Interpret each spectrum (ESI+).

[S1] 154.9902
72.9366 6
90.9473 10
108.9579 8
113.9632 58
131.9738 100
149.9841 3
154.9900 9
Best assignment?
Likely inorganic or metal-containing ion. Confidence 0.80. Retention time: 566 s.

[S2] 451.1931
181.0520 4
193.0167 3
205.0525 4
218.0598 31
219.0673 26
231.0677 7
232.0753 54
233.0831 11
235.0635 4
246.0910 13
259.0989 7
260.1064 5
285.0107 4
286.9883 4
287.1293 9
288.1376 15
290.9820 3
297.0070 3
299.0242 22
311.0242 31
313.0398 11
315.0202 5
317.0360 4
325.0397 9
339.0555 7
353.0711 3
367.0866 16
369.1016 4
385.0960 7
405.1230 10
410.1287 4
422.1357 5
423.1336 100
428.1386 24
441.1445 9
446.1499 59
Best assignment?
Ion formula probably C21H32NaO9+. Another ion of the same compound would help confirm this. Much of the strong signal is not assigned to this ion. Retention time: 567 s.

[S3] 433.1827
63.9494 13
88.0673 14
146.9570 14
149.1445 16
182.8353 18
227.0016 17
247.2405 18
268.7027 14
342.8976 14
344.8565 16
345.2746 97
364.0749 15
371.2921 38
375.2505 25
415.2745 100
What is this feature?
Ion formula probably C21H30NaO8+. A better scan would help confirm this. Retention time: 572 s.

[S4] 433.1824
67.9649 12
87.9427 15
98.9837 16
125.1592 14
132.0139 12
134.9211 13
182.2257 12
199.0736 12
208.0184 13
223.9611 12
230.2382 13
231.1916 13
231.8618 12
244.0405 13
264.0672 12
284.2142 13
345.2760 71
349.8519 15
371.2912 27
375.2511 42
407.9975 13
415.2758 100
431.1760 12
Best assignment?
Ion formula probably C21H30NaO8+. A better scan would help confirm this. Retention time: 575 s.

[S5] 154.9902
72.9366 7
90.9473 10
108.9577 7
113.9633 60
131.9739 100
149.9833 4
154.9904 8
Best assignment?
Likely inorganic or metal-containing ion. Confidence 0.80. Retention time: 584 s.

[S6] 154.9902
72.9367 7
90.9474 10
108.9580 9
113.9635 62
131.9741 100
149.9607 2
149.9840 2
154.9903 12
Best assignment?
Likely inorganic or metal-containing ion. Confidence 0.80. Retention time: 585 s.

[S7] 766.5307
57.0701 2
71.0852 23 C5H11+
85.1008 19 C6H13+
87.0437 23 C4H7O2+
89.0594 100 C4H9O2+
107.0700 9 C4H11O3+
117.0903 3
121.0646 14 C8H9O+
130.0865 3
131.0698 9 C6H11O3+
133.0857 93 C6H13O3+
135.0800 4
147.0804 13 C10H11O+
149.0961 11 C10H13O+
151.0965 2
163.1117 8 C11H15O+
165.0908 15 C10H13O2+
167.1066 2
175.0968 6 C8H15O4+
175.1118 3
177.1120 21 C8H17O4+
191.1064 5 C12H15O2+
193.1232 5
207.1389 3
209.1177 4
211.1342 3
247.2052 66 C17H27O+
273.2219 7
289.2548 4
291.2313 78 C19H31O2+
557.1671 2
What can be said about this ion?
[M+NH4]+ of C39H72O13; a weak lead is CCCCCCCCCc1ccc(OCCOCCOCCOCCOCCOCCOCCOCCOCCOCCOCCOCCO)cc1 or something close to it. Confidence 0.52. Retention time: 590 s.
Structure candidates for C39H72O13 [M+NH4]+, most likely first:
  CCCCCCCCCc1ccc(OCCOCCOCCOCCOCCOCCOCCOCCOCCOCCOCCOCCO)cc1, p=0.33
  CCCCCCC(C)(C)c1ccc(OCCOCCOCCOCCOCCOCCOCCOCCOCCOCCOCCOCCO)cc1, p=0.04
  none of these, p=0.63

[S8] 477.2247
69.0697 2
91.0540 1
111.1167 13 C8H15+
171.0053 2
199.1693 1
279.0628 60 C15H12NaO4+
389.1722 17 C23H26NaO4+ (C4H8O2 lost)
449.1657 2
477.2248 100 C27H34NaO6+ precursor
Annotation?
[M+Na]+ of C27H34O6; a weak lead is CC(C)C(=O)OCC(C)(C)C(OC(=O)c1ccccc1C(=O)OCc1ccccc1)C(C)C or something close to it. Likely class: Benzene and substituted derivatives. Confidence 0.56. Retention time: 626 s.
Structure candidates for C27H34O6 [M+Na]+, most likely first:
  CC(C)C(=O)OCC(C)(C)C(OC(=O)c1ccccc1C(=O)OCc1ccccc1)C(C)C, p=0.56
  CCCC(=O)OCC(C)(C)C(OC(=O)c1ccccc1C(=O)OCc1ccccc1)C(C)C, p=0.08
  CC(C)C(=O)OC(C(C)C)C(C)(C)COC(=O)c1ccccc1C(=O)OCc1ccccc1 (in silico), p=0.03
  none of these, p=0.33

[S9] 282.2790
69.0696 8 C5H9+
71.0853 4 C5H11+
81.0696 7 C6H9+
83.0852 15 C6H11+
85.1010 4 C6H13+
95.0853 12 C7H11+
97.0645 5 C6H9O+
97.1009 21 C7H13+
100.0754 8 C5H10NO+
107.0853 4 C8H11+
109.1010 9 C8H13+
111.0803 7 C7H11O+
111.1166 15 C8H15+
114.0911 13 C6H12NO+
121.1010 9 C9H13+
123.1166 6 C9H15+
125.0958 6 C8H13O+
125.1323 5 C9H17+
128.1069 11 C7H14NO+
135.1167 14 C10H15+
137.1323 4 C10H17+
139.1117 6 C9H15O+
142.1225 8 C8H16NO+
149.1324 14 C11H17+
153.1272 4 C10H17O+
156.1383 6 C9H18NO+
163.1480 8
170.1538 5 C10H20NO+
177.1638 6
184.1694 5 C11H22NO+ (C7H14 lost)
191.1794 5
198.1852 4 C12H24NO+ (C6H12 lost)
212.2007 4 C13H26NO+ (C5H10 lost)
247.2418 44 C18H31+ (H2O + NH3 lost)
265.2523 35 C18H33O+ (NH3 lost)
282.2789 100 C18H36NO+ precursor
Identity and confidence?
Tentatively the lipid FA 18:1 amide (C18H35NO, [M+H]+). Confidence 0.53. Retention time: 635 s.

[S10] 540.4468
71.0853 7 C5H11+
85.1008 8 C6H13+
87.0436 4
89.0593 88
107.0699 9 C4H11O3+
117.0914 2
130.0867 2
131.0708 3
133.0856 100
151.0967 3
177.1118 26
195.1229 2
221.1382 2
239.1475 5 C10H23O6+
256.2625 5 C16H34NO+
283.1744 5 C12H27O7+
284.2963 2
311.2924 5
327.2003 15 C14H31O8+
What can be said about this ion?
[M+NH4]+ of C28H58O8; a weak lead is CCCCCCCCCCCCCCOCCOCCOCCOCCOCCOCCOCCO or something close to it. Likely class: Organooxygen compounds. Confidence 0.59. Retention time: 642 s.
Structure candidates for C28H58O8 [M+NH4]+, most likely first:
  CCCCCCCCCCCCCCOCCOCCOCCOCCOCCOCCOCCO, p=0.59
  none of these, p=0.41

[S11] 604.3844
87.0437 20 C4H7O2+
109.1012 2
121.0644 5 C8H9O+
163.0752 16 C10H11O2+
177.1271 100 C12H17O+ from *Cc1cc(C)c(O)c(C(C)(C)C)c1
207.1013 80 C12H15O3+
219.1381 12 C14H19O2+ from *C(=O)CCc1cc(C)c(O)c(C(C)(C)C)c1
263.1638 98 C16H23O3+ from *CCOC(=O)CCc1cc(C)c(O)c(C(C)(C)C)c1
Annotation?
[M+NH4]+ of C34H50O8, probably Cc1cc(CCC(=O)OCCOCCOCCOC(=O)CCc2cc(C)c(O)c(C(C)(C)C)c2)cc(C(C)(C)C)c1O. Likely class: Benzene and substituted derivatives. Confidence 0.84. Retention time: 648 s.
Structure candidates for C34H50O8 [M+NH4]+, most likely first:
  Cc1cc(CCC(=O)OCCOCCOCCOC(=O)CCc2cc(C)c(O)c(C(C)(C)C)c2)cc(C(C)(C)C)c1O, p=0.84
  none of these, p=0.16

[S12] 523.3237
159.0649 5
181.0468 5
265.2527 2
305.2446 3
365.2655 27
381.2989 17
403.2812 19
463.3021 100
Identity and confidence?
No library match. Candidate ion formulas, none certain: C27H48NaO8+ 0.52. Top candidate: [M+Na]+ of C27H48O8. Under C27H48NaO8+: assigned ions: 463.3021 C25H44NaO6+, 403.2812 C23H40NaO4+, 381.2989 C23H41O4+, 365.2655 C20H38NaO4+, 181.0468 C7H10NaO4+, 159.0649 C7H11O4+. Neutral losses: C2H4O2 to 463.3021. Retention time: 652 s.

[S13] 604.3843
87.0437 24 C4H7O2+
121.0645 8 C8H9O+
163.0751 15 C10H11O2+
177.1272 99 C12H17O+ from *Cc1cc(C)c(O)c(C(C)(C)C)c1
207.1013 86 C12H15O3+
219.1374 12 C14H19O2+ from *C(=O)CCc1cc(C)c(O)c(C(C)(C)C)c1
263.1638 100 C16H23O3+ from *CCOC(=O)CCc1cc(C)c(O)c(C(C)(C)C)c1
Annotation?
[M+NH4]+ of C34H50O8, probably Cc1cc(CCC(=O)OCCOCCOCCOC(=O)CCc2cc(C)c(O)c(C(C)(C)C)c2)cc(C(C)(C)C)c1O. Likely class: Benzene and substituted derivatives. Confidence 0.84. Retention time: 654 s.
Structure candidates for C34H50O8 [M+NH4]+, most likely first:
  Cc1cc(CCC(=O)OCCOCCOCCOC(=O)CCc2cc(C)c(O)c(C(C)(C)C)c2)cc(C(C)(C)C)c1O, p=0.84
  none of these, p=0.16

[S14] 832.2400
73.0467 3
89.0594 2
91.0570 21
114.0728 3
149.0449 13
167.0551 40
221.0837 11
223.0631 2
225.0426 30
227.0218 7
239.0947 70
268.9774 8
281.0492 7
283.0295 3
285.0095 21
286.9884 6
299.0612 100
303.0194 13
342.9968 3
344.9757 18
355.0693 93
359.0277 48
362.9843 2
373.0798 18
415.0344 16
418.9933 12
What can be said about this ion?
Likely siloxane background ion. Confidence 0.95. Retention time: 661 s.

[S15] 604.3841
87.0438 21 C4H7O2+
121.0646 8 C8H9O+
163.0753 16 C10H11O2+
177.1273 100 C12H17O+ from *Cc1cc(C)c(O)c(C(C)(C)C)c1
207.1014 69 C12H15O3+
219.1377 11 C14H19O2+ from *C(=O)CCc1cc(C)c(O)c(C(C)(C)C)c1
263.1640 74 C16H23O3+ from *CCOC(=O)CCc1cc(C)c(O)c(C(C)(C)C)c1
What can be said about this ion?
[M+NH4]+ of C34H50O8, probably Cc1cc(CCC(=O)OCCOCCOCCOC(=O)CCc2cc(C)c(O)c(C(C)(C)C)c2)cc(C(C)(C)C)c1O. Likely class: Benzene and substituted derivatives. Confidence 0.85. Retention time: 662 s.
Structure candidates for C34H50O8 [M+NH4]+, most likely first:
  Cc1cc(CCC(=O)OCCOCCOCCOC(=O)CCc2cc(C)c(O)c(C(C)(C)C)c2)cc(C(C)(C)C)c1O, p=0.85
  none of these, p=0.15

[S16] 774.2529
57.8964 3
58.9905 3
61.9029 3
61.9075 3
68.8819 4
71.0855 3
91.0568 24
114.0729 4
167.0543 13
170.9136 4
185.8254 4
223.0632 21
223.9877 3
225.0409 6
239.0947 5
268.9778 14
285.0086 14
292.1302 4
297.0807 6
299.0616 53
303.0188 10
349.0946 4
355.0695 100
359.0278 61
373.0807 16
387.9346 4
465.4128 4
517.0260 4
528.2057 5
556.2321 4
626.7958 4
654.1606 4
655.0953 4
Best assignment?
Likely siloxane background ion. Confidence 0.95. Retention time: 666 s.

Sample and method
Mass spectrometer: LTQ Orbitrap Elite
Study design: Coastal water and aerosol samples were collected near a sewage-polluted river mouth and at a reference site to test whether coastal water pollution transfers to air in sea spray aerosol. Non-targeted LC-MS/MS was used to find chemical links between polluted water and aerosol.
Sample: run type: blank
Dataset: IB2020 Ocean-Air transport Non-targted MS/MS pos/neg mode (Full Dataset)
